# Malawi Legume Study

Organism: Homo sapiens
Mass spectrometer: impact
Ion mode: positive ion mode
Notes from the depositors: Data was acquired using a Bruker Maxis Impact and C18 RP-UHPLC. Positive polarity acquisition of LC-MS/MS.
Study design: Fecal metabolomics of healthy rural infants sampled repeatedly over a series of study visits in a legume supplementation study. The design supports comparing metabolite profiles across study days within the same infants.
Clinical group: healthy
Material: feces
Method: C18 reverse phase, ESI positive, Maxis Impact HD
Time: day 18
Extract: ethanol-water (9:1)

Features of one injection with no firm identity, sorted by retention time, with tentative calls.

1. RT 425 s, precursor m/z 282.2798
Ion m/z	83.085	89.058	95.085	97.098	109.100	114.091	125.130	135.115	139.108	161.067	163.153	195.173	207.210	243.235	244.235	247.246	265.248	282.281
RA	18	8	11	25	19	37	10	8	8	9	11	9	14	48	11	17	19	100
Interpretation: Tentative composition C18H36NO+.

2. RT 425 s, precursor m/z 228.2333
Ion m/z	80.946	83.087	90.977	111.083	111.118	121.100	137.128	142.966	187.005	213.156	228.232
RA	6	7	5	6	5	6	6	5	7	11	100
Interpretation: Composition C14H30NO+; not identified further. A better scan would help confirm this.

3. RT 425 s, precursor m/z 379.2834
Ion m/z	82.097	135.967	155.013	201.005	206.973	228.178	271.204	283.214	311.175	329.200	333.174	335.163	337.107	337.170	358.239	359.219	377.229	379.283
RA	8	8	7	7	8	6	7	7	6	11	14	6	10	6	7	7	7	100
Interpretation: Tentative composition C23H39O4+. A better scan would help confirm this.

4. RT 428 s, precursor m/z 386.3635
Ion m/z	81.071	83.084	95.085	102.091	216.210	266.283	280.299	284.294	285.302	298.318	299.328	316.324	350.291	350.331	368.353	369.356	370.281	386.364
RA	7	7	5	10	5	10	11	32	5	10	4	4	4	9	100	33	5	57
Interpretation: Tentatively the lipid Cer 23:0;O2 (C23H47NO3, [M+H]+). Estimated probability 0.62.
Annotated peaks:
  81.071 C6H9+
  95.085 C7H11+
  102.091 C5H12NO+
  266.283 C18H36N+
  280.299 C19H38N+
  284.294 C18H38NO+
  316.324 C19H42NO2+ (C4H6O lost)
  368.353 C23H46NO2+ (H2O lost)
  386.364 precursor

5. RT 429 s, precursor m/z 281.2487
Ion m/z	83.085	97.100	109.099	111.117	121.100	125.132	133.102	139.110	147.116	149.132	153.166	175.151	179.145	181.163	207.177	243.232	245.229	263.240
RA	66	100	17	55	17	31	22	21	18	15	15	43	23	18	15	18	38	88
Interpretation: Ion C18H33O2+, likely [M+H]+ of C18H32O2; structure open. Class: Fatty Acyls. Estimated probability 0.82.
Annotated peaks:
  83.085 C6H11+
  97.100 C7H13+
  111.117 C8H15+
  125.132 C9H17+
  133.102 C10H13+
  147.116 C11H15+
  149.132 C11H17+
  179.145 C12H19O+
  207.177 C14H23O+ (C4H10O lost)
  243.232 C15H31O2+ (C3H2 lost)
  245.229 C18H29+ (2 H2O lost)
  263.240 C18H31O+ (H2O lost)

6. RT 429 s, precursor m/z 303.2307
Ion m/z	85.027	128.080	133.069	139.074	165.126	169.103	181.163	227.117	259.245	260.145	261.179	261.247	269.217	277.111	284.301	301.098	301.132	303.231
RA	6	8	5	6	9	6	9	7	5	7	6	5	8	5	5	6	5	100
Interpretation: Tentative composition C20H31O2+. A better scan would help confirm this.

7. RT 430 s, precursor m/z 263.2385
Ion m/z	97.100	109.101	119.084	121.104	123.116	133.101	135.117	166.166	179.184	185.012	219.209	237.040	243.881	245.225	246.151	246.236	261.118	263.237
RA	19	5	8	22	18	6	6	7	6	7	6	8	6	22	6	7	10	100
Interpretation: Tentative composition C18H31O+. Estimated probability 0.84.
Annotated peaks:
  97.100 C7H13+
  109.101 C8H13+
  119.084 C9H11+
  123.116 C9H15+
  133.101 C10H13+
  135.117 C10H15+
  219.209 C16H27+ (C2H4O lost)
  245.225 C18H29+ (H2O lost)
  263.237 precursor

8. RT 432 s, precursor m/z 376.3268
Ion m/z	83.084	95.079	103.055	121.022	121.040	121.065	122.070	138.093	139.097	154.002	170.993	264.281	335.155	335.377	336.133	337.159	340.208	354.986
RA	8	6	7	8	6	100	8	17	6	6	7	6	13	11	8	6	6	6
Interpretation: Fragments with one fitting formula: 103.055 C8H7+, 83.084 C6H11+. No formula scored well. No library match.

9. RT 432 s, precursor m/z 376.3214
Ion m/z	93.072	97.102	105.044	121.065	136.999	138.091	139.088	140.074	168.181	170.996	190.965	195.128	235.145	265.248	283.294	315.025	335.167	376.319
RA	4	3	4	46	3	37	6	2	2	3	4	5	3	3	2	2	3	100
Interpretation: Ion C24H42NO2+, likely [M+H]+ of C24H41NO2; structure open. Estimated probability 0.83.
Annotated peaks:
  93.072 C7H9+
  97.102 C7H13+
  121.065 C8H9O+
  138.091 C8H12NO+
  376.319 precursor
Structure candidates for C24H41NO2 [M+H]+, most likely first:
  CCCCCCCCCCCCCCCC(=O)NCCc1cccc(O)c1 (in silico), p=0.09
  N-[2-(4-hydroxyphenyl)ethyl]hexadecanamide, CCCCCCCCCCCCCCCC(=O)NCCc1ccc(O)cc1, p=0.07
  other, p=0.84

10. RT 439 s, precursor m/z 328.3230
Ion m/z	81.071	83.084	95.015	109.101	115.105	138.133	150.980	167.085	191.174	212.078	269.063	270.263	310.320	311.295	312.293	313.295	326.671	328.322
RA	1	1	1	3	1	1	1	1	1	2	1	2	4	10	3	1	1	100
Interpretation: Ion C20H42NO2+, likely [M+H]+ of C20H41NO2; structure open. Estimated probability 0.82.
Annotated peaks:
  81.071 C6H9+
  109.101 C8H13+
  311.295 C20H39O2+ (NH3 lost)
  312.293 C19H38NO2+ (CH4 lost)
  328.322 precursor
Structure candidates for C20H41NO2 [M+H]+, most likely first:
  NAE 18:0, CCCCCCCCCCCCCCCCCC(=O)NCCO, p=0.23
  methyl 19-aminononadecanoate, COC(=O)CCCCCCCCCCCCCCCCCCN, p=0.06
  20-aminoicosanoic acid, NCCCCCCCCCCCCCCCCCCCC(=O)O, p=0.05
  other, p=0.66

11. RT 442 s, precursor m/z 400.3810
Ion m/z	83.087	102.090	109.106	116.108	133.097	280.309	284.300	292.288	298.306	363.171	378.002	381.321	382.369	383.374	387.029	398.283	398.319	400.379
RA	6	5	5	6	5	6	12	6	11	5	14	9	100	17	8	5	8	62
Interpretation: Tentative composition C24H50NO3+. Estimated probability 0.80.
Annotated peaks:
  83.087 C6H11+
  102.090 C5H12NO+
  116.108 C6H14NO+
  382.369 C24H48NO2+ (H2O lost)
  400.379 precursor

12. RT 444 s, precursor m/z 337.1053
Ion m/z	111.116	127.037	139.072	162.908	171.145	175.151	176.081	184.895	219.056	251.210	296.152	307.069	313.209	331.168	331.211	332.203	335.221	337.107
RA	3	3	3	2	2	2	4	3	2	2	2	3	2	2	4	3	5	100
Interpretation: Composition C18H18NaO5+; not identified further. This ion alone may not settle the call.

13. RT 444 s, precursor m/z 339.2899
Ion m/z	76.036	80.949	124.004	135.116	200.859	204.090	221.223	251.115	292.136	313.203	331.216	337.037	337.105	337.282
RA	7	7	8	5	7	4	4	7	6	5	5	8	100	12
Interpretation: Tentative composition C21H39O3+. A better scan would help confirm this. Some main peaks are unassigned, so the spectrum may be mixed.

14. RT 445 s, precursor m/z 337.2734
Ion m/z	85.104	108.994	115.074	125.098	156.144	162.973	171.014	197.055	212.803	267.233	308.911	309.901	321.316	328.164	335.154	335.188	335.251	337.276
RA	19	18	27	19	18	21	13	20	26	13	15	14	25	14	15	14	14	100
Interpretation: Tentative composition C21H37O3+. A better scan would help confirm this.

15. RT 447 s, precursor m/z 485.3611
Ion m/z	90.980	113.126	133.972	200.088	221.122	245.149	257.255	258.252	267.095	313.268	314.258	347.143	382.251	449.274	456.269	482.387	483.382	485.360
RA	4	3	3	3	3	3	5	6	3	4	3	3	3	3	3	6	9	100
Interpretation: Tentative composition C31H49O4+. A better scan would help confirm this.

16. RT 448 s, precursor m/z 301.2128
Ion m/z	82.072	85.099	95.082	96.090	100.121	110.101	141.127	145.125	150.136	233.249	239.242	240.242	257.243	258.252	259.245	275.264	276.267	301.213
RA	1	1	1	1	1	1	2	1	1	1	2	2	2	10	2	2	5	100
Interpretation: No formula scored well. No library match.

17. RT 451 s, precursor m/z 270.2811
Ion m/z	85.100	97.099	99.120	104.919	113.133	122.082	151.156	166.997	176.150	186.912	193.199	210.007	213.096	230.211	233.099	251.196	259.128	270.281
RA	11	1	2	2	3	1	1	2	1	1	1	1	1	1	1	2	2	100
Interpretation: Tentative composition C17H36NO+. A better scan would help confirm this.

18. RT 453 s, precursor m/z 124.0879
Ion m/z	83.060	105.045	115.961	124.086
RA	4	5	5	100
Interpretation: Composition C6H10N3+; not identified further. A better scan would help confirm this.

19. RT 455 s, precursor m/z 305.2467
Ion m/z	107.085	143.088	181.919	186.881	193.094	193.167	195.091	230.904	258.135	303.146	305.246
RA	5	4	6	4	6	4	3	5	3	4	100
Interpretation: Tentative composition C20H33O2+. A better scan would help confirm this.

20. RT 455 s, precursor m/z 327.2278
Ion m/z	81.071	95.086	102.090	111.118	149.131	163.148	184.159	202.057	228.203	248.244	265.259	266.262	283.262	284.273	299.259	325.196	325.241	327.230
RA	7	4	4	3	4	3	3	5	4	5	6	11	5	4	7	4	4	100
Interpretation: Tentative composition C20H32NaO2+. This ion alone may not settle the call.

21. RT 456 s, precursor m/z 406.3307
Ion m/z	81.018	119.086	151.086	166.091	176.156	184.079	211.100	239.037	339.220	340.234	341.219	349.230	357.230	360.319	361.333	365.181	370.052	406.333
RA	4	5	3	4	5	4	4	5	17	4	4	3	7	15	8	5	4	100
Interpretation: Tentative composition C25H44NO3+. A better scan would help confirm this.

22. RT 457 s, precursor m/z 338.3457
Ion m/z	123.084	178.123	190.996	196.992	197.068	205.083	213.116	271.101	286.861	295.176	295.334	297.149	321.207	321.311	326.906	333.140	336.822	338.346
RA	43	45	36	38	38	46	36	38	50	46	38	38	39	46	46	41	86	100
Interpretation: Tentative composition C22H44NO+. A better scan would help confirm this.

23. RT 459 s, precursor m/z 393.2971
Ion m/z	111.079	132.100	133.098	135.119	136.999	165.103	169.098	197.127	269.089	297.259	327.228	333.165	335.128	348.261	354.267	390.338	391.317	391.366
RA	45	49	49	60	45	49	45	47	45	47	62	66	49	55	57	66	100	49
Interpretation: Tentative composition C24H41O4+. A better scan would help confirm this.

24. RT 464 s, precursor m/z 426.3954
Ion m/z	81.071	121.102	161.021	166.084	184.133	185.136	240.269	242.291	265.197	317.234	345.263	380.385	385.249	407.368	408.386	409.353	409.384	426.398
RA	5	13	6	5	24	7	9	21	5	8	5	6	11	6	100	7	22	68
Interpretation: Composition C26H52NO3+; not identified further. A better scan would help confirm this. Estimated probability 0.93.
Annotated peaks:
  81.071 C6H9+
  121.102 C9H13+
  184.133 C10H18NO2+
  240.269 C16H34N+
  408.386 C26H50NO2+ (H2O lost)
  426.398 precursor

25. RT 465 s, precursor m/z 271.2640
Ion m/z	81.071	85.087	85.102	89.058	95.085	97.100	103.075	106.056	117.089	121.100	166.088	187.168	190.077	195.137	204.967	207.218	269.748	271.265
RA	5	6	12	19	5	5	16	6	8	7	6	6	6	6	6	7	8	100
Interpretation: Ion C17H35O2+, likely [M+H]+ of C17H34O2; structure open.
